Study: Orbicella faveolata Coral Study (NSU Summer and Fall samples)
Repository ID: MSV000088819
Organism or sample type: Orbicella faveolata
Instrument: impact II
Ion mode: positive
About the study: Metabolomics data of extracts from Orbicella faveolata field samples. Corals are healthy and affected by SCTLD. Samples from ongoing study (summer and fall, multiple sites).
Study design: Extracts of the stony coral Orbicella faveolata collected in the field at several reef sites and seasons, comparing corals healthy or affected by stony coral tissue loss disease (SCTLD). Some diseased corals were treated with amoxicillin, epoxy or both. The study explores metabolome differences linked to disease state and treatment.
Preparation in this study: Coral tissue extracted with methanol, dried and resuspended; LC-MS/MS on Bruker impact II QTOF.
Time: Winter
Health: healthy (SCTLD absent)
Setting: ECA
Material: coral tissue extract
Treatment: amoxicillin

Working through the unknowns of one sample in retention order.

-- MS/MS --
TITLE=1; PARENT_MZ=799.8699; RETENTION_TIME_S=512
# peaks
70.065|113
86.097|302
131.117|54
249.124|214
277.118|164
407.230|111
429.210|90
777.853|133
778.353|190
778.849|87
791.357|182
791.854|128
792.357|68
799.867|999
By mass alone: 86.097 C5H12N+, 70.065 C4H8N+. No formula scored well. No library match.

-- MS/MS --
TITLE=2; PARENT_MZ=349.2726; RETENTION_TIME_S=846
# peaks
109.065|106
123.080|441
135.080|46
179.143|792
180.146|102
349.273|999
Tentatively 12,15-Epoxy-13,14-dimethyleicosa-10,12,14-trienoic acid, CCCCCc1oc(C=CCCCCCCCCC(=O)O)c(C)c1C or a related isomer (C22H36O3, [M+H]+).
Structure candidates for C22H36O3 [M+H]+, most likely first: 12,15-Epoxy-13,14-dimethyleicosa-10,12,14-trienoic acid, CCCCCc1oc(C=CCCCCCCCCC(=O)O)c(C)c1C (0.50); 10-(4-octylfuran-3-yl)dec-8-enoic acid, CCCCCCCCc1cocc1CC=CCCCCCCC(=O)O (0.04); other (0.46)
Fragment ions: 349.273: C22H37O3+ precursor; 179.143: C12H19O+ loss of C10H18O2; 135.080: C9H11O+; 123.080: C8H11O+; 109.065: C7H9O+

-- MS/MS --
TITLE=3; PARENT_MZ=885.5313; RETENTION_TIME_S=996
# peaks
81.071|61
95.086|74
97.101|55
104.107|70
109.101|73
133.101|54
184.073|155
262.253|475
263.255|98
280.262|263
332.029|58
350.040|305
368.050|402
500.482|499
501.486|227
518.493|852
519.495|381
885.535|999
By mass alone: 133.101 C10H13+, 109.101 C8H13+, 104.107 C5H14NO+, 97.101 C7H13+, 95.086 C7H11+. No formula scored well. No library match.

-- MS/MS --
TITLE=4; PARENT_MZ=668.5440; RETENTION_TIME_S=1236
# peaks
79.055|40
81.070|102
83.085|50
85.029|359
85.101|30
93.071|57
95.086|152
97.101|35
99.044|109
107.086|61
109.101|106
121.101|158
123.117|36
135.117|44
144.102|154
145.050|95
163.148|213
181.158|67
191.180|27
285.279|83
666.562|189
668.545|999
By mass alone: 163.148 C12H19+, 144.102 C7H14NO2+, 135.117 C10H15+, 123.117 C9H15+, 121.101 C9H13+, 109.101 C8H13+, 107.086 C8H11+, 99.044 C5H7O2+, 97.101 C7H13+, 95.086 C7H11+, 93.071 C7H9+, 85.101 C6H13+, 85.029 C4H5O2+, 83.085 C6H11+, 81.070 C6H9+, 79.055 C6H7+. No formula scored well. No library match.
